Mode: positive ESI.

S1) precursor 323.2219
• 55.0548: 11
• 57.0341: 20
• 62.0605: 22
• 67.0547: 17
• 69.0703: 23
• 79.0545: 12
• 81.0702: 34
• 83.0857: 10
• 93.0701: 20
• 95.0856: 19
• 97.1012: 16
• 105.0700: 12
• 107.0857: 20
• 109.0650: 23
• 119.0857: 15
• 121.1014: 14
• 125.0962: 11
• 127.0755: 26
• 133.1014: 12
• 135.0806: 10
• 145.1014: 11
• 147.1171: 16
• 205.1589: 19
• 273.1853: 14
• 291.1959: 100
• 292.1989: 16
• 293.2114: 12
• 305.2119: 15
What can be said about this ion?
Tentatively the lipid FA 18:4;O2 methyl ester (C19H30O4, [M+H]+). Retention 5.6 min.
Annotated peaks: 55.0548 C4H7+; 57.0341 C3H5O+; 67.0547 C5H7+; 69.0703 C5H9+; 79.0545 C6H7+; 81.0702 C6H9+; 83.0857 C6H11+; 93.0701 C7H9+; 95.0856 C7H11+; 97.1012 C7H13+; 105.0700 C8H9+; 107.0857 C8H11+; 109.0650 C7H9O+; 119.0857 C9H11+; 125.0962 C8H13O+; 127.0755 C7H11O2+; 135.0806 C9H11O+; 145.1014 C11H13+; 147.1171 C11H15+; 205.1589 C14H21O+; 273.1853 C18H25O2+ (CH6O2 lost); 291.1959 C18H27O3+ (CH4O lost); 293.2114 C18H29O3+ (CH2O lost); 305.2119 C19H29O3+ (H2O lost)

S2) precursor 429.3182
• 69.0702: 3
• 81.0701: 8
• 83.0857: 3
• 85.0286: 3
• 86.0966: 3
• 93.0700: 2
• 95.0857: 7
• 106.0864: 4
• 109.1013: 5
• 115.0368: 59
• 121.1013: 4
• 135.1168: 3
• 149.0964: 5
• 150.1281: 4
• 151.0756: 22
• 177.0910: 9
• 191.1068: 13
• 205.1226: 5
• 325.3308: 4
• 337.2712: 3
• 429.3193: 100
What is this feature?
Ion C22H46NaO6+, likely [M+Na]+ of C22H46O6; structure open. A better scan would help confirm this. Retention 5.6 min.
Annotated peaks: 69.0702 C5H9+; 81.0701 C6H9+; 83.0857 C6H11+; 85.0286 C4H5O2+; 93.0700 C7H9+; 95.0857 C7H11+; 109.1013 C8H13+; 115.0368 C3H8NaO3+; 149.0964 C10H13O+; 151.0756 C9H11O2+; 337.2712 C19H38NaO3+ (C3H8O3 lost); 429.3193 C22H46NaO6+ precursor

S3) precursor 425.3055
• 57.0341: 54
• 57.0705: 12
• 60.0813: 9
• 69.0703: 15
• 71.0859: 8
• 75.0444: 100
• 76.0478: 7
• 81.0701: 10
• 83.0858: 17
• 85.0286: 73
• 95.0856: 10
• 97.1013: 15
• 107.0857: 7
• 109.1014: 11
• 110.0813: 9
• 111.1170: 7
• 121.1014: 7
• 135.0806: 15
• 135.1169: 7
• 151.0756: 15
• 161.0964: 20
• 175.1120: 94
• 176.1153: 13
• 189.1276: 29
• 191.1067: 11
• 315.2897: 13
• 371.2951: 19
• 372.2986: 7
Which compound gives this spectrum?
The ion is C28H41O3+. A better scan would help confirm this. Retention 5.6 min.
Annotated peaks: 57.0341 C3H5O+; 57.0705 C4H9+; 69.0703 C5H9+; 71.0859 C5H11+; 75.0444 C3H7O2+; 81.0701 C6H9+; 83.0858 C6H11+; 85.0286 C4H5O2+; 95.0856 C7H11+; 97.1013 C7H13+; 107.0857 C8H11+; 109.1014 C8H13+; 111.1170 C8H15+; 135.0806 C9H11O+; 151.0756 C9H11O2+; 161.0964 C11H13O+; 175.1120 C12H15O+; 189.1276 C13H17O+; 191.1067 C12H15O2+; 371.2951 C25H39O2+ (C3H2O lost)

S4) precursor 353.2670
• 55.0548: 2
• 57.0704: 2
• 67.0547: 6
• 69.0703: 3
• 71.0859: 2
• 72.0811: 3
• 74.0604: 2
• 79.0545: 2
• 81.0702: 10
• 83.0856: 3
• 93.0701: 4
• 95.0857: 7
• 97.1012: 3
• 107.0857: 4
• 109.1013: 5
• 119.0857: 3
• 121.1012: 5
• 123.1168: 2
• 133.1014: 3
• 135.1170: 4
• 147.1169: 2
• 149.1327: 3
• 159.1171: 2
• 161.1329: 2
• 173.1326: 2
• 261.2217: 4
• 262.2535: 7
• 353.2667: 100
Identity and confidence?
Ion C19H38NaO4+, likely [M+Na]+ of C19H38O4; structure open. This ion alone may not settle the call. Retention 5.6 min.
Annotated peaks: 55.0548 C4H7+; 57.0704 C4H9+; 67.0547 C5H7+; 69.0703 C5H9+; 71.0859 C5H11+; 79.0545 C6H7+; 81.0702 C6H9+; 83.0856 C6H11+; 93.0701 C7H9+; 95.0857 C7H11+; 97.1012 C7H13+; 107.0857 C8H11+; 109.1013 C8H13+; 119.0857 C9H11+; 123.1168 C9H15+; 147.1169 C11H15+; 149.1327 C11H17+; 159.1171 C12H15+; 161.1329 C12H17+; 173.1326 C13H17+; 261.2217 C18H29O+ (CH9NaO3 lost); 353.2667 C19H38NaO4+ precursor

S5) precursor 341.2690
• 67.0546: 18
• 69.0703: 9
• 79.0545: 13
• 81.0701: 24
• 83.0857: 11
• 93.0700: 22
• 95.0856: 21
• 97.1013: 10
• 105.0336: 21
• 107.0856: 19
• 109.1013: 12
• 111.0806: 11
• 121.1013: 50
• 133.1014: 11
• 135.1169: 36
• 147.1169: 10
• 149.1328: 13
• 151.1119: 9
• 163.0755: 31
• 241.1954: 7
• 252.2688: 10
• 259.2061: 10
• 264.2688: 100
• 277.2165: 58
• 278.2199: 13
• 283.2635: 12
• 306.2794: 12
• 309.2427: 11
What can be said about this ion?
Ion C20H37O4+, likely [M+H]+ of C20H36O4; structure open. Retention 5.6 min.
Annotated peaks: 67.0546 C5H7+; 69.0703 C5H9+; 79.0545 C6H7+; 81.0701 C6H9+; 83.0857 C6H11+; 93.0700 C7H9+; 95.0856 C7H11+; 97.1013 C7H13+; 105.0336 C7H5O+; 107.0856 C8H11+; 109.1013 C8H13+; 111.0806 C7H11O+; 147.1169 C11H15+; 149.1328 C11H17+; 151.1119 C10H15O+; 163.0755 C10H11O2+; 241.1954 C18H25+; 259.2061 C18H27O+ (C2H10O3 lost); 277.2165 C18H29O2+ (C2H8O2 lost); 283.2635 C18H35O2+ (C2H2O2 lost); 309.2427 C19H33O3+ (CH4O lost)

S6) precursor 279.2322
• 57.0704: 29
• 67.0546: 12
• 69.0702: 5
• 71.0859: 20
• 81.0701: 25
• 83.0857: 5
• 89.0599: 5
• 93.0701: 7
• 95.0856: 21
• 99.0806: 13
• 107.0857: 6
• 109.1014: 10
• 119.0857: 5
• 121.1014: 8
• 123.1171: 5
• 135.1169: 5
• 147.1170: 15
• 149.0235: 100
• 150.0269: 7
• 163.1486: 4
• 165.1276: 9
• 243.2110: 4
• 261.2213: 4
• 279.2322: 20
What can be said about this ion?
The ion is C18H31O2+. Likely class: Fatty Acyls. May be an in-source fragment. Retention 5.6 min.
Annotated peaks: 57.0704 C4H9+; 67.0546 C5H7+; 69.0702 C5H9+; 71.0859 C5H11+; 81.0701 C6H9+; 83.0857 C6H11+; 93.0701 C7H9+; 95.0856 C7H11+; 99.0806 C6H11O+; 107.0857 C8H11+; 109.1014 C8H13+; 119.0857 C9H11+; 123.1171 C9H15+; 147.1170 C11H15+; 163.1486 C12H19+; 165.1276 C11H17O+; 243.2110 C18H27+ (2 H2O lost); 261.2213 C18H29O+ (H2O lost); 279.2322 C18H31O2+ precursor

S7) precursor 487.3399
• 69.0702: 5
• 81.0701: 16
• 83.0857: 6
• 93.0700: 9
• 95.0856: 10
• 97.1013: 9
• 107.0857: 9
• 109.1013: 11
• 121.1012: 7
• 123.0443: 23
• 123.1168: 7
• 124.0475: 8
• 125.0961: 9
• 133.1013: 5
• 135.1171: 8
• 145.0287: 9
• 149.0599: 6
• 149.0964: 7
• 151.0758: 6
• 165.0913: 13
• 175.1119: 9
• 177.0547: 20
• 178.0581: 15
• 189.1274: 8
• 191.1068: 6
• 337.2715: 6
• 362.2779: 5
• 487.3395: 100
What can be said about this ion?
Small ions: 165.0913 C10H13O2+, 151.0758 C9H11O2+, 149.0964 C10H13O+, 125.0961 C8H13O+, 123.1168 C9H15+, 123.0443 C7H7O2+, 109.1013 C8H13+, 107.0857 C8H11+, 97.1013 C7H13+, 95.0856 C7H11+, 93.0700 C7H9+, 83.0857 C6H11+, 81.0701 C6H9+, 69.0702 C5H9+. No confident formula. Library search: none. Retention 5.6 min.

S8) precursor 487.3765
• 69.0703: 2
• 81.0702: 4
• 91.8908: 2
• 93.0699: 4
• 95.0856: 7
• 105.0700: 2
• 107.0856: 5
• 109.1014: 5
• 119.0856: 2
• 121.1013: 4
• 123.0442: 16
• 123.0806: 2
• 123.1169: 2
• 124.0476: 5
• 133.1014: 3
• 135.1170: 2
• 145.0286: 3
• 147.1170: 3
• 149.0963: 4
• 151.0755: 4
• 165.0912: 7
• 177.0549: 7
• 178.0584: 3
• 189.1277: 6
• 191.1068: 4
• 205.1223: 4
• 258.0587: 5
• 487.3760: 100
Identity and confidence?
Small ions: 165.0912 C10H13O2+, 151.0755 C9H11O2+, 149.0963 C10H13O+, 147.1170 C11H15+, 123.1169 C9H15+, 123.0806 C8H11O+, 123.0442 C7H7O2+, 119.0856 C9H11+, 109.1014 C8H13+, 107.0856 C8H11+, 105.0700 C8H9+, 95.0856 C7H11+, 93.0699 C7H9+, 81.0702 C6H9+, 69.0703 C5H9+. Ranked ion formulas (unconfirmed): C29H52NaO4+, score 0.11. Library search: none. Retention 5.6 min.

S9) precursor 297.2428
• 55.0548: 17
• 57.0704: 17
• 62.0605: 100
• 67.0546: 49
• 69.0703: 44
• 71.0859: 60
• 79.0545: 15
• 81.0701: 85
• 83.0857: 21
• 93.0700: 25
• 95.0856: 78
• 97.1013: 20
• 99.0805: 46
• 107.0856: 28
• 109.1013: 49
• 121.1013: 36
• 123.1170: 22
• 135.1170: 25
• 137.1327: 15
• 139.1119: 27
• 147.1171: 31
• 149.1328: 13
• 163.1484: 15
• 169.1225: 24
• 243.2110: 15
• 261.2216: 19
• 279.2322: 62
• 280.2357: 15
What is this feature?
The ion is C18H33O3+. Retention 5.7 min.
Annotated peaks: 55.0548 C4H7+; 57.0704 C4H9+; 67.0546 C5H7+; 69.0703 C5H9+; 71.0859 C5H11+; 79.0545 C6H7+; 81.0701 C6H9+; 83.0857 C6H11+; 93.0700 C7H9+; 95.0856 C7H11+; 97.1013 C7H13+; 99.0805 C6H11O+; 107.0856 C8H11+; 109.1013 C8H13+; 123.1170 C9H15+; 137.1327 C10H17+; 139.1119 C9H15O+; 147.1171 C11H15+; 149.1328 C11H17+; 163.1484 C12H19+; 169.1225 C10H17O2+; 243.2110 C18H27+ (3 H2O lost); 261.2216 C18H29O+ (2 H2O lost); 279.2322 C18H31O2+ (H2O lost)

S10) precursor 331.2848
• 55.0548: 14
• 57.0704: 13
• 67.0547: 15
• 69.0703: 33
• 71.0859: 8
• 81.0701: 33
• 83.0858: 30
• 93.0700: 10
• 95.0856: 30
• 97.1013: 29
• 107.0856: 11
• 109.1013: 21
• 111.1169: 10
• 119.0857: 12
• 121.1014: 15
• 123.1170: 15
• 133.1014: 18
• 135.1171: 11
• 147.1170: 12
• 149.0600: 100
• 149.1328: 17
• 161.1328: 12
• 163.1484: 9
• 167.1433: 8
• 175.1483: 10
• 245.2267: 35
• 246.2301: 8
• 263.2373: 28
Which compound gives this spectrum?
Ion C19H39O4+, likely [M+H]+ of C19H38O4; structure open. Likely class: Fatty Acyls. Retention 5.7 min.
Annotated peaks: 55.0548 C4H7+; 57.0704 C4H9+; 67.0547 C5H7+; 69.0703 C5H9+; 71.0859 C5H11+; 81.0701 C6H9+; 83.0858 C6H11+; 93.0700 C7H9+; 95.0856 C7H11+; 97.1013 C7H13+; 107.0856 C8H11+; 109.1013 C8H13+; 111.1169 C8H15+; 119.0857 C9H11+; 123.1170 C9H15+; 147.1170 C11H15+; 149.1328 C11H17+; 161.1328 C12H17+; 163.1484 C12H19+; 167.1433 C11H19O+; 175.1483 C13H19+; 245.2267 C18H29+ (CH10O4 lost); 263.2373 C18H31O+ (CH8O3 lost)
Candidates for C19H38O4 [M+H]+, with the chance of each: methyl 9,18-dihydroxyoctadecanoate, COC(=O)CCCCCCCC(O)CCCCCCCCCO 14%; methyl 10,18-dihydroxyoctadecanoate, COC(=O)CCCCCCCCC(O)CCCCCCCCO 13%; methyl 9,10-dihydroxyoctadecanoate, CCCCCCCCC(O)C(O)CCCCCCCC(=O)OC 4%; not listed 69%

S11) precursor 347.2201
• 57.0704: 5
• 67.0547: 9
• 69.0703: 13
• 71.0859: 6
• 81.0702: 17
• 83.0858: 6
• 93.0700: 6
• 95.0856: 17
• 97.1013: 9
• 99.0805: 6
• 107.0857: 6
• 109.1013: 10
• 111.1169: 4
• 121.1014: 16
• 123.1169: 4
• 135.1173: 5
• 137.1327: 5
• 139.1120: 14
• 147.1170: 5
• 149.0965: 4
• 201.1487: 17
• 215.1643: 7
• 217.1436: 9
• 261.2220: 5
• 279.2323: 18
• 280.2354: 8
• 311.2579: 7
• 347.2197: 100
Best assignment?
Tentative composition C19H32NaO4+. Retention 5.7 min.
Annotated peaks: 57.0704 C4H9+; 67.0547 C5H7+; 69.0703 C5H9+; 71.0859 C5H11+; 81.0702 C6H9+; 83.0858 C6H11+; 93.0700 C7H9+; 95.0856 C7H11+; 97.1013 C7H13+; 99.0805 C6H11O+; 107.0857 C8H11+; 109.1013 C8H13+; 111.1169 C8H15+; 123.1169 C9H15+; 137.1327 C10H17+; 139.1120 C9H15O+; 147.1170 C11H15+; 149.0965 C10H13O+; 201.1487 C11H21O3+; 215.1643 C12H23O3+; 217.1436 C11H21O4+; 261.2220 C18H29O+ (CH3NaO3 lost); 279.2323 C18H31O2+ (CHNaO2 lost); 347.2197 C19H32NaO4+ precursor

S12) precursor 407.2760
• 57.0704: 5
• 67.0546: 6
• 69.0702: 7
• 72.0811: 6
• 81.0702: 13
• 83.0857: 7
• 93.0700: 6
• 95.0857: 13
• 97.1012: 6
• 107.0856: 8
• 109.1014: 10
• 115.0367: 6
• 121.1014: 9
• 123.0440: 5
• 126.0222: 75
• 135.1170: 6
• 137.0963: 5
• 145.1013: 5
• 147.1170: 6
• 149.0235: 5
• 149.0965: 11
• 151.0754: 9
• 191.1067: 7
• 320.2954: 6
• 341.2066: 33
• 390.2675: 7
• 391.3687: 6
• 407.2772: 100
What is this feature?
Small ions: 149.0965 C10H13O+, 147.1170 C11H15+, 145.1013 C11H13+, 137.0963 C9H13O+, 123.0440 C7H7O2+, 109.1014 C8H13+, 107.0856 C8H11+, 97.1012 C7H13+, 95.0857 C7H11+, 93.0700 C7H9+, 83.0857 C6H11+, 81.0702 C6H9+, 72.0811 C4H10N+, 69.0702 C5H9+, 67.0546 C5H7+, 57.0704 C4H9+. No confident formula. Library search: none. Retention 5.7 min.

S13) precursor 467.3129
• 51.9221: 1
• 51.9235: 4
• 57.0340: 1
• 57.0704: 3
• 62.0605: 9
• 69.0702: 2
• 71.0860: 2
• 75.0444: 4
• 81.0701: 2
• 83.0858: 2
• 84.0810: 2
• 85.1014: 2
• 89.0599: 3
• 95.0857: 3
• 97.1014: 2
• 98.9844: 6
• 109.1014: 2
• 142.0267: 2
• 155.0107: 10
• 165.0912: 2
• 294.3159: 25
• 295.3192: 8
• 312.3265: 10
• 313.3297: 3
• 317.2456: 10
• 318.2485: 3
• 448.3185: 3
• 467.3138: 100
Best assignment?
Tentative composition C28H44NaO4+. This ion alone may not settle the call. Retention 5.7 min.

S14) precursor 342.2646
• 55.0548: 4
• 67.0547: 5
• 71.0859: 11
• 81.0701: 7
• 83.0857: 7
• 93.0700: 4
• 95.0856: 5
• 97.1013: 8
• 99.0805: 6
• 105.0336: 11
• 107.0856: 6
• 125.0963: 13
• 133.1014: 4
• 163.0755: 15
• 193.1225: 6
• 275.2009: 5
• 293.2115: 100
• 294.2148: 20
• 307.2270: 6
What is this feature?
Tentatively the lipid FA 18:3;O2 methyl ester (C19H32O4, [M+NH4]+). Retention 5.7 min.
Annotated peaks: 55.0548 C4H7+; 67.0547 C5H7+; 71.0859 C5H11+; 81.0701 C6H9+; 83.0857 C6H11+; 93.0700 C7H9+; 95.0856 C7H11+; 97.1013 C7H13+; 99.0805 C6H11O+; 105.0336 C7H5O+; 107.0856 C8H11+; 125.0963 C8H13O+; 163.0755 C10H11O2+; 275.2009 C18H27O2+ (CH9NO2 lost); 293.2115 C18H29O3+ (CH7NO lost); 307.2270 C19H31O3+ (H2O + NH3 lost)

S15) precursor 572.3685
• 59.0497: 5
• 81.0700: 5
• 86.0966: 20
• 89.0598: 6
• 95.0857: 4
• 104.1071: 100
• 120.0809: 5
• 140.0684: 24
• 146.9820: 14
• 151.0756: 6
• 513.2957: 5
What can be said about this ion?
Probably LPC 20:1, C28H56NO7P, as [M+Na]+. Retention 5.7 min.
Annotated peaks: 59.0497 C3H7O+; 81.0700 C6H9+; 86.0966 C5H12N+; 95.0857 C7H11+; 104.1071 C5H14NO+; 120.0809 C8H10N+; 140.0684 C5H11NNaO2+; 146.9820 C2H5NaO4P+; 151.0756 C9H11O2+; 513.2957 C25H47NaO7P+ (C3H9N lost)

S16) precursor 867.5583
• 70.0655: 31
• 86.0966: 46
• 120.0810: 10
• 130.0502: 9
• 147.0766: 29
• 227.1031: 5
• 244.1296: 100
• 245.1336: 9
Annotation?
Small ions: 147.0766 C5H11N2O3+, 130.0502 C5H8NO3+, 120.0810 C8H10N+, 86.0966 C5H12N+, 70.0655 C4H8N+. Possible markers: 86.0966 (leucine or isoleucine immonium), 70.0655 (proline immonium). No confident formula. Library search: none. Retention 5.7 min.

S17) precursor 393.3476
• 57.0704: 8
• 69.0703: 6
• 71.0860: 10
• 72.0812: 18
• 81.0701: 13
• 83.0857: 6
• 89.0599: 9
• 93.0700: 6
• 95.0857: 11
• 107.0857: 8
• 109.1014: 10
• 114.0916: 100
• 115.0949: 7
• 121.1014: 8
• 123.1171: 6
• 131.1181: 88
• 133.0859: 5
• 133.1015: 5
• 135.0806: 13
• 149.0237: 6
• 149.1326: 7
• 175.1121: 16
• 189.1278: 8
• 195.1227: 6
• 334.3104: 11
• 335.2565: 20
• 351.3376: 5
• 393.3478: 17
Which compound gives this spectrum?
Tentative composition C24H45N2O2+. Retention 5.8 min.
Annotated peaks: 57.0704 C4H9+; 69.0703 C5H9+; 71.0860 C5H11+; 72.0812 C4H10N+; 81.0701 C6H9+; 83.0857 C6H11+; 93.0700 C7H9+; 95.0857 C7H11+; 107.0857 C8H11+; 109.1014 C8H13+; 114.0916 C6H12NO+; 123.1171 C9H15+; 131.1181 C6H15N2O+; 135.0806 C9H11O+; 149.1326 C11H17+; 175.1121 C12H15O+; 189.1278 C13H17O+; 334.3104 C22H40NO+ (C2H5NO lost); 351.3376 C22H43N2O+ (C2H2O lost); 393.3478 C24H45N2O2+ precursor

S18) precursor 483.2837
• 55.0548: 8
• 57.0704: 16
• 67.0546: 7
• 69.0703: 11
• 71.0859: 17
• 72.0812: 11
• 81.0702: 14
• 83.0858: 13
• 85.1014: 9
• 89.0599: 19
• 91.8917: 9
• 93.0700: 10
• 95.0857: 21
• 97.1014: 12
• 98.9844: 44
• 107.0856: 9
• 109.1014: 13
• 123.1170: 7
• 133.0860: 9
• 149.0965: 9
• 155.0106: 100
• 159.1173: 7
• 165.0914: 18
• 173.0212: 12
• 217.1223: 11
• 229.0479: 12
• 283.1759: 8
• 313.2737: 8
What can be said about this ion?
Small ions: 165.0914 C10H13O2+, 159.1173 C12H15+, 149.0965 C10H13O+, 123.1170 C9H15+, 109.1014 C8H13+, 107.0856 C8H11+, 97.1014 C7H13+, 95.0857 C7H11+, 93.0700 C7H9+, 89.0599 C4H9O2+, 85.1014 C6H13+, 83.0858 C6H11+, 81.0702 C6H9+, 72.0812 C4H10N+, 71.0859 C5H11+, 69.0703 C5H9+, 67.0546 C5H7+. Possible markers: 89.0599 (polyethylene glycol unit). No confident formula. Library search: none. Retention 5.8 min.

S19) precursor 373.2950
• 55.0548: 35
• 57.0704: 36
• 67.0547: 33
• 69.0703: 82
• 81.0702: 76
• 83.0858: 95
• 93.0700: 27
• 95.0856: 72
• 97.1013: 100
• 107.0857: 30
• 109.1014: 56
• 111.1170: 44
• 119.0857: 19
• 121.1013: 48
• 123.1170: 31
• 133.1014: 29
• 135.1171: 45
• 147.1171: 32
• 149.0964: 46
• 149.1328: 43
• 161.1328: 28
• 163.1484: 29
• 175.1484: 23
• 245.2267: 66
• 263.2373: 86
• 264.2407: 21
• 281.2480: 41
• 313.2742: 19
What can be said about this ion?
Tentative composition C21H41O5+. Retention 5.8 min.
Annotated peaks: 55.0548 C4H7+; 57.0704 C4H9+; 67.0547 C5H7+; 69.0703 C5H9+; 81.0702 C6H9+; 83.0858 C6H11+; 93.0700 C7H9+; 95.0856 C7H11+; 97.1013 C7H13+; 107.0857 C8H11+; 109.1014 C8H13+; 111.1170 C8H15+; 119.0857 C9H11+; 123.1170 C9H15+; 147.1171 C11H15+; 149.0964 C10H13O+; 149.1328 C11H17+; 161.1328 C12H17+; 163.1484 C12H19+; 175.1484 C13H19+; 245.2267 C18H29+; 263.2373 C18H31O+; 281.2480 C18H33O2+ (C3H8O3 lost); 313.2742 C19H37O3+ (C2H4O2 lost)

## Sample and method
Organism or sample type: Mus musculus
Mass spectrometer: Q Exactive
Preparation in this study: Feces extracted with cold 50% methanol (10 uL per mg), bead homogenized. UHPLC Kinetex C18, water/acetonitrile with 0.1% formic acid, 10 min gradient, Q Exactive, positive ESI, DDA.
Method: C18 positive mode DDA Q Exactive
Material: feces
Study: Maternal Infant Mouse Antibiotics
Tags: antibiotics, milk
